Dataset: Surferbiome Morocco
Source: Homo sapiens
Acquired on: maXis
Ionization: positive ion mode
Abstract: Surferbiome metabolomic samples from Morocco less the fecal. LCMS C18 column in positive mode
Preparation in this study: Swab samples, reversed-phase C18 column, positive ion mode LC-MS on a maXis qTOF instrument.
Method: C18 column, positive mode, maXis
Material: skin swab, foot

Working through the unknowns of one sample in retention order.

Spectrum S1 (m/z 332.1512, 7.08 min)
strong (>30%): 149.062 [C9H9O2+ loss of C9H13NO3]
medium (5-30%): 105.037 150.065 151.098 [C6H15O4+ loss of C12H7NO]
weak (<5%): 106.039 127.150 133.156 151.068 199.182 312.057
Identity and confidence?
Tentatively Diethylene glycol dibenzoate, O=C(OCCOCCOC(=O)c1ccccc1)c1ccccc1 (C18H18O5, [M+NH4]+). This scan alone may not settle the call.
Structure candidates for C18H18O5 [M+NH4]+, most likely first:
  Diethylene glycol dibenzoate, O=C(OCCOCCOC(=O)c1ccccc1)c1ccccc1 (0.64)
  not listed (0.36)

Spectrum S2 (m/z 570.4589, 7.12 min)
strong (>30%): 133.088 [C6H13O3+] 553.433 [C29H61O9+ loss of NH3] 570.457 [C29H64NO9+ (precursor)]
medium (5-30%): 89.061 [C4H9O2+] 177.117 221.146 286.284 371.230 [C16H35O9+ loss of C13H29N] 383.296 554.438
Best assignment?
Best ion formula, uncertain: C29H64NO9+. Class: Organooxygen compounds. This scan alone may not settle the call.

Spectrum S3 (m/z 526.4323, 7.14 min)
strong (>30%): 89.062 133.087 509.405 [C27H57O8+ loss of NH3] 526.433 [C27H60NO8+ (precursor)]
medium (5-30%): 177.113 221.143 327.206 [C14H31O8+ loss of C13H29N] 510.410 511.418 524.424
Identity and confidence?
Likely formula C27H56O8 ([M+NH4]+, ion C27H60NO8+). This scan alone may not settle the call.
Structure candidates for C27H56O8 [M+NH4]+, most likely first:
  CCCCCCCCCCCCCOCCOCCOCCOCCOCCOCCOCCO (0.18)
  CC(C)CCCCCCCCCCOCCOCCOCCOCCOCCOCCOCCO (0.13)
  not listed (0.69)

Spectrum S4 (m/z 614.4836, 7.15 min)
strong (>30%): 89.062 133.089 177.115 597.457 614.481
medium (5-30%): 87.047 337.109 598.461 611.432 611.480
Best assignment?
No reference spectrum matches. Formula: undetermined. Neutral losses: NH3 to 597.457.

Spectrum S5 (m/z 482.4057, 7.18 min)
strong (>30%): 133.087 283.177 [C12H27O7+ loss of C13H29N] 465.380 [C25H53O7+ loss of NH3] 466.381 [C24H52NO7+ loss of CH4] 482.407 [C25H56NO7+ (precursor)]
medium (5-30%): 141.168 177.114 284.186 463.360 480.392
Best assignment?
Best ion formula, uncertain: C25H56NO7+. This scan alone may not settle the call.

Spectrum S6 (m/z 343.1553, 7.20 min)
strong (>30%): 163.078 [C10H11O2+ loss of C10H12O3]
medium (5-30%): 105.035 [C7H5O+ benzoyl] 149.084 [C6H13O4+ loss of C14H10O] 160.956 164.081 167.184 341.271
weak (<5%): 165.088 279.222 341.306
What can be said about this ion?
[M+H]+ of C20H22O5, probably Di(propylene glycol) dibenzoate, CC(COCC(C)OC(=O)c1ccccc1)OC(=O)c1ccccc1.
Structure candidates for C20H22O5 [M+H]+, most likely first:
  Di(propylene glycol) dibenzoate, CC(COCC(C)OC(=O)c1ccccc1)OC(=O)c1ccccc1 (0.72)
  2-(2-benzoyloxypropoxy)propyl benzoate, CC(COC(=O)c1ccccc1)OCC(C)OC(=O)c1ccccc1 (0.07)
  not listed (0.21)

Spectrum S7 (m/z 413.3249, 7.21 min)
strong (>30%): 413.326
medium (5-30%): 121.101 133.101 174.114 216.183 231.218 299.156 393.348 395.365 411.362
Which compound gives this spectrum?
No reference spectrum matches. Formula: undetermined.

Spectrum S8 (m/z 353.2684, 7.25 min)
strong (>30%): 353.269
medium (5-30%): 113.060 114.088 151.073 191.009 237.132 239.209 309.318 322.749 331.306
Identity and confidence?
Composition C19H38NaO4+; not identified further. Another ion of the same compound would help confirm this.

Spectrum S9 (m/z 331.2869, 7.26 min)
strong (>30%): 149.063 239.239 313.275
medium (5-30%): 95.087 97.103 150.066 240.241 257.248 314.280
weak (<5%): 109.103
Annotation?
Composition C19H39O4+; not identified further. Much of the strong signal is not assigned to this ion.

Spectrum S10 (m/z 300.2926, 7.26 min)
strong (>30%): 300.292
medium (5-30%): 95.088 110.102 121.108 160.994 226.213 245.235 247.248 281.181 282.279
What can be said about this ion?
Best ion formula, uncertain: C18H38NO2+.

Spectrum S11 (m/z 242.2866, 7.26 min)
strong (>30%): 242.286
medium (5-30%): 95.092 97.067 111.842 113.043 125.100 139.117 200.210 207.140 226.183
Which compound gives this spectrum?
Best ion formula, uncertain: C16H36N+. This scan alone may not settle the call. Much of the strong signal is not assigned to this ion.

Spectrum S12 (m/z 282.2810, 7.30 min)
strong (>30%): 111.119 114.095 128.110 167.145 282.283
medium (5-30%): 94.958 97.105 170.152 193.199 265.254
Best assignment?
Best ion formula, uncertain: C18H36NO+. Much of the strong signal is not assigned to this ion.

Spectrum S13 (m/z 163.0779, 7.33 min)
strong (>30%): 105.035 [C7H5O+ loss of C3H6O] 163.076 [C10H11O2+ (precursor)]
medium (5-30%): 87.102 105.012 106.046 123.047
Best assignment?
Best ion formula, uncertain: C10H11O2+. This scan alone may not settle the call.
Structure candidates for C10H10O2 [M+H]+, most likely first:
  Benzoylacetone, CC(=O)CC(=O)c1ccccc1 (0.30)
  Allyl benzoate, C=CCOC(=O)c1ccccc1 (0.13)
  not listed (0.57)

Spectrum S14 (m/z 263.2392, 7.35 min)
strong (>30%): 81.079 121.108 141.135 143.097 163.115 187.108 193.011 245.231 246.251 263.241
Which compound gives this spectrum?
Best ion formula, uncertain: C18H31O+. Much of the strong signal is not assigned to this ion.

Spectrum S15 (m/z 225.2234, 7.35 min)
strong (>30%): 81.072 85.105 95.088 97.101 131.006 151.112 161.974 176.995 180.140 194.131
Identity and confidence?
Composition C15H29O+; not identified further. This scan alone may not settle the call. Much of the strong signal is not assigned to this ion.

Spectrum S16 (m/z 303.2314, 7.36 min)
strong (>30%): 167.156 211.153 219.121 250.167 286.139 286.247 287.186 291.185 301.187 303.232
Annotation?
Composition C18H32NaO2+; not identified further. Another ion of the same compound would help confirm this. Much of the strong signal is not assigned to this ion.

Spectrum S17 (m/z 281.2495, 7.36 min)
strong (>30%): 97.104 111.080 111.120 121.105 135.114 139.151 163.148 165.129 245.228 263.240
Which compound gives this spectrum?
Composition C18H33O2+; not identified further.

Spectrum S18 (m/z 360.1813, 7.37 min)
strong (>30%): 163.078 [C10H11O2+ loss of C10H15NO3]
medium (5-30%): 87.087 96.092 105.037 163.110 164.080 248.243 250.088 251.245 341.321
Which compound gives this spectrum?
Best ion formula, uncertain: C20H26NO5+. This scan alone may not settle the call.

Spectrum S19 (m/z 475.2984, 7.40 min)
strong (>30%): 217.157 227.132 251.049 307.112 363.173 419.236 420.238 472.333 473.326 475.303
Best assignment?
Composition C28H44O4P+; not identified further. This scan alone may not settle the call.

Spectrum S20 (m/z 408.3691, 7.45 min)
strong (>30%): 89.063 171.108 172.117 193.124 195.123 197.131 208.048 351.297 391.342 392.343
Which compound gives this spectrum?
Best ion formula, uncertain: C22H50NO5+. This scan alone may not settle the call. Much of the strong signal is not assigned to this ion.

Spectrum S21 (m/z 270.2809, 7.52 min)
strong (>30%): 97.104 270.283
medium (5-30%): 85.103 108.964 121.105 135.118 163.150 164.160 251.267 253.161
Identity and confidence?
Best ion formula, uncertain: C17H36NO+. Much of the strong signal is not assigned to this ion.

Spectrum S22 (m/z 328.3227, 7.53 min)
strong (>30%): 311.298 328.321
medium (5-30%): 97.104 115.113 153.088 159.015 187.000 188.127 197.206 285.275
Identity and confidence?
Composition C20H42NO2+; not identified further. Much of the strong signal is not assigned to this ion.

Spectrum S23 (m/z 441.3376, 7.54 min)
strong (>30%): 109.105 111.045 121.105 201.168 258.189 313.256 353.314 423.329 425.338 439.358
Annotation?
Best ion formula, uncertain: C29H45O3+. This scan alone may not settle the call. Much of the strong signal is not assigned to this ion.

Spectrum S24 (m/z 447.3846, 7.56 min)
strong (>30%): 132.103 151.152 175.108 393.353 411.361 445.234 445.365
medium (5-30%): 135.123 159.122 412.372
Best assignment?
Best ion formula, uncertain: C29H51O3+. Another ion of the same compound would help confirm this. Much of the strong signal is not assigned to this ion.

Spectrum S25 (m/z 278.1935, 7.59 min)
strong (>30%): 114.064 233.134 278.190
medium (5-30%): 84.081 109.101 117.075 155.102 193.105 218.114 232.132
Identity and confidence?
Best ion formula, uncertain: C20H24N+. This scan alone may not settle the call.

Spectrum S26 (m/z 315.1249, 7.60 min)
strong (>30%): 149.063 [C9H9O2+ loss of C9H10O3]
medium (5-30%): 105.034 [C7H5O+] 150.065 272.230
weak (<5%): 83.089 93.060 95.094 115.970 173.127 203.016
Best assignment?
[M+H]+ of C18H18O5; a weak lead is Diethylene glycol dibenzoate, O=C(OCCOCCOC(=O)c1ccccc1)c1ccccc1 or something close to it. This scan alone may not settle the call.
Structure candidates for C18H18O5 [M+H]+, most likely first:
  Diethylene glycol dibenzoate, O=C(OCCOCCOC(=O)c1ccccc1)c1ccccc1 (0.31)
  not listed (0.69)

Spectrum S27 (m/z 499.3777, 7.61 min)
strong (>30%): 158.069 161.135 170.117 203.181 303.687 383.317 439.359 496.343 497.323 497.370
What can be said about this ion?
Best ion formula, uncertain: C30H52NaO4+. This spectrum alone may not be enough to confirm it.

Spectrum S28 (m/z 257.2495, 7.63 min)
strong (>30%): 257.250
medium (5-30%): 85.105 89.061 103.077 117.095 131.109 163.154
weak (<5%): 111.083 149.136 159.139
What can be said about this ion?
Composition C16H33O2+; not identified further.

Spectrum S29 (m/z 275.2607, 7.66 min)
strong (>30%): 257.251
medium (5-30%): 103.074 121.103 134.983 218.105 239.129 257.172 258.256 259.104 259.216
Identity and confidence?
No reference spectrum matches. Tentative formulas, best first: C16H35O3+, score 0.77. Top candidate: [M+H]+ of C16H34O3. If C16H35O3+: fragments: 257.251 C16H33O2+, 121.103 C9H13+. Neutral losses: H2O to 257.251.

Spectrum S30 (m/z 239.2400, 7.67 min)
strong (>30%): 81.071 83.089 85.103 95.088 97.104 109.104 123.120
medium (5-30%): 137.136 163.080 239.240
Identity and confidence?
Best ion formula, uncertain: C16H31O+. Much of the strong signal is not assigned to this ion.

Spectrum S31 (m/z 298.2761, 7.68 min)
strong (>30%): 239.239 [C16H31O+ loss of C2H5NO] 257.250 [C16H33O2+ loss of C2H3N]
medium (5-30%): 95.087 [C7H11+] 97.069 103.077 [C5H11O2+ loss of C13H25N] 117.094 179.185 240.243 258.254 275.263
Which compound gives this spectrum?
Best ion formula, uncertain: C18H36NO2+. This scan alone may not settle the call.

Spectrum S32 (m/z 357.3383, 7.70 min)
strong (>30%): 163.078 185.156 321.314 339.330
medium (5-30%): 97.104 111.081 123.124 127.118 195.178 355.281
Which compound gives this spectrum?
Best ion formula, uncertain: C22H45O3+. Much of the strong signal is not assigned to this ion.

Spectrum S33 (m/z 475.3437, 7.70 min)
strong (>30%): 121.104 137.061 [C8H9O2+] 163.146 177.166 [C13H21+] 275.274 [C20H35+] 283.265 [C18H35O2+ loss of C11H12O3] 411.326 [C28H43O2+ loss of CH2O2 + H2O] 429.336 [C28H45O3+ loss of CH2O2] 430.338 457.336 [C29H45O4+ loss of H2O]
Which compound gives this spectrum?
Best ion formula, uncertain: C29H47O5+.

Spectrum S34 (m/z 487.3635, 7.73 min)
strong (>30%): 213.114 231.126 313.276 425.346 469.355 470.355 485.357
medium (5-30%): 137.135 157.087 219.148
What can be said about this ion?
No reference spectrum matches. Tentative formulas, best first: C28H47N4O3+, score 0.08. Neutral losses: H2O to 469.355.
